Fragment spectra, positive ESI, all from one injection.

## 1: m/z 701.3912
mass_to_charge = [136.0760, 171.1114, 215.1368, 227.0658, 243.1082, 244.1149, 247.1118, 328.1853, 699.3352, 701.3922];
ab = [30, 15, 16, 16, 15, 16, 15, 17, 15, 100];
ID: Tentative composition C30H62NaO16+. This ion alone may not settle the call. Eluted at 263 s.

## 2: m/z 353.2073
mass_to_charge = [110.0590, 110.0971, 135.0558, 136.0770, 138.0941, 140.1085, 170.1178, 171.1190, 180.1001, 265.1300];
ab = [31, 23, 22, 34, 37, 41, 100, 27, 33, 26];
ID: Tentative composition C18H29N2O5+. A better scan would help confirm this. (p = 0.82). Eluted at 274 s.

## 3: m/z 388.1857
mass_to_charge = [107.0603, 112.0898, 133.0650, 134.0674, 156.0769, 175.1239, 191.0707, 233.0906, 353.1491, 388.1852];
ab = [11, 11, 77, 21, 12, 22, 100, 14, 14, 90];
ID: Precursor loses H2O + NH3 to 353.1491. Likely formula C20H25N3O5 ([M+H]+, ion C20H26N3O5+). A better scan would help confirm this. (p = 0.79). Eluted at 273 s.

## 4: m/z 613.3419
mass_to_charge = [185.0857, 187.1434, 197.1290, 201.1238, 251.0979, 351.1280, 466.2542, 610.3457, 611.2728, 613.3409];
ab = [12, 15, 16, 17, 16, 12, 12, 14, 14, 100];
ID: Ion formula C26H54NaO14+; adduct and structure open. This ion alone may not settle the call. Eluted at 248 s.

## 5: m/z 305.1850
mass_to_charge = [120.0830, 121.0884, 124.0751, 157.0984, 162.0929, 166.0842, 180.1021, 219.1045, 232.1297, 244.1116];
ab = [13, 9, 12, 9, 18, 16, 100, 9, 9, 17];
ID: Likely formula C17H24N2O3 ([M+H]+, ion C17H25N2O3+). A better scan would help confirm this. (p = 0.73). Eluted at 276 s.

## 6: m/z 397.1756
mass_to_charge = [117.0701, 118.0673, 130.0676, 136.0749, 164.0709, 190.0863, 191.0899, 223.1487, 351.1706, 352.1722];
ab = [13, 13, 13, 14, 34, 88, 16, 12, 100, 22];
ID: Precursor loses CH2O2 to 351.1706. Likely Benazeprilat, O=C(O)CN1C(=O)C(NC(CCc2ccccc2)C(=O)O)CCc2ccccc21 or a close isomer (C22H24N2O5, [M+H]+). Class: Carboxylic acids and derivatives. (p = 0.82). Eluted at 262 s.
Candidates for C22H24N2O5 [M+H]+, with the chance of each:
- 0.82 Benazeprilat, O=C(O)CN1C(=O)C(NC(CCc2ccccc2)C(=O)O)CCc2ccccc21
- 0.05 CC1(NC(CCc2ccccc2)C(=O)O)Cc2ccccc2N(CC(=O)O)C1=O
- 0.04 CC(C(=O)O)N1C(=O)C(NC(CCc2ccccc2)C(=O)O)Cc2ccccc21
- 0.04 O=C(O)CN1Cc2ccccc2CC(NC(CCc2ccccc2)C(=O)O)C1=O
- 0.05 not listed

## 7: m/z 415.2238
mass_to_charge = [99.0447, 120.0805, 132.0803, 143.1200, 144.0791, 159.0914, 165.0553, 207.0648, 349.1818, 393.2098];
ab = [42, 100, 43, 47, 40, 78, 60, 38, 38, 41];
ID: Formula candidates: C23H31N2O5+, score 0.18. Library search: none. Eluted at 270 s.

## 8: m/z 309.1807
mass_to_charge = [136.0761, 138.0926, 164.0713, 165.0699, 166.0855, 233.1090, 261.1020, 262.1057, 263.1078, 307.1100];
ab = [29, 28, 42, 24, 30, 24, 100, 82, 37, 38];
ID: Ion formula C16H25N2O4+; adduct and structure open. A better scan would help confirm this. Much of the strong signal is not assigned to this ion. Eluted at 251 s.

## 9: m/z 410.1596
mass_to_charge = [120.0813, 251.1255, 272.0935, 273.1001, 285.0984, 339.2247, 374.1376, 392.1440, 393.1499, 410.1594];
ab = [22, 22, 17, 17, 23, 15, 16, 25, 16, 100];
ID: Precursor loses 2 H2O to 374.1376. Tentative composition C23H24NO6+. A better scan would help confirm this. Eluted at 266 s.

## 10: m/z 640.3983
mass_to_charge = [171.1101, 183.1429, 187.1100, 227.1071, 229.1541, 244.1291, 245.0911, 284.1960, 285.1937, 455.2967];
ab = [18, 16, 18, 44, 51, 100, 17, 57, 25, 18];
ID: Likely formula C30H53N7O8 ([M+H]+, ion C30H54N7O8+). A better scan would help confirm this. (p = 0.84). Eluted at 262 s.

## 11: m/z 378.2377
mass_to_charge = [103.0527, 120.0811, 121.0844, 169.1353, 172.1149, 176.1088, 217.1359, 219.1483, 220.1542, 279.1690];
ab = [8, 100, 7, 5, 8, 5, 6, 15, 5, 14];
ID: Tentative composition C20H32N3O4+. (p = 0.70). Eluted at 249 s.

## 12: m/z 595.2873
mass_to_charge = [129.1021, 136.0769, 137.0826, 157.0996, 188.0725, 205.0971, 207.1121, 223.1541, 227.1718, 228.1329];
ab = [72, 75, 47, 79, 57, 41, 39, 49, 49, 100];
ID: Likely formula C30H38N6O7 ([M+H]+, ion C30H39N6O7+). Class: Polypeptides. A better scan would help confirm this. (p = 0.92). Eluted at 259 s.

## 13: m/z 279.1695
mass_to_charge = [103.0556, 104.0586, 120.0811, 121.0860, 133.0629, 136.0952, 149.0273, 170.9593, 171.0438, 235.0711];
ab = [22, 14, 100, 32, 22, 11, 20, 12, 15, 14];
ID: Likely formula C15H22N2O3 ([M+H]+, ion C15H23N2O3+). A better scan would help confirm this. (p = 0.84). Eluted at 268 s.

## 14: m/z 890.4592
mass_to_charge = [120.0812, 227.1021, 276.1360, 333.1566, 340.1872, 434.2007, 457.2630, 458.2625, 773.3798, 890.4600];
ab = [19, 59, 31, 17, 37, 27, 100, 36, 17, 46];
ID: Likely formula C41H63N9O13 ([M+H]+, ion C41H64N9O13+). (p = 0.80). Eluted at 256 s.

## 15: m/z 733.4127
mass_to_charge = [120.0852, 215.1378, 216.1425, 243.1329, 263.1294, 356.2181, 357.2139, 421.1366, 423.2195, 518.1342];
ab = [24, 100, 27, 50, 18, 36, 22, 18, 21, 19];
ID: Likely formula C36H56N6O10 ([M+H]+, ion C36H57N6O10+). A better scan would help confirm this. (p = 0.79). Eluted at 277 s.

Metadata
Source: Homo sapiens
Mass spectrometer: maXis
Study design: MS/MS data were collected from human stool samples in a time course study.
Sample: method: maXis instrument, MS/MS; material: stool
Data set: Human Stool Study from Human Stool
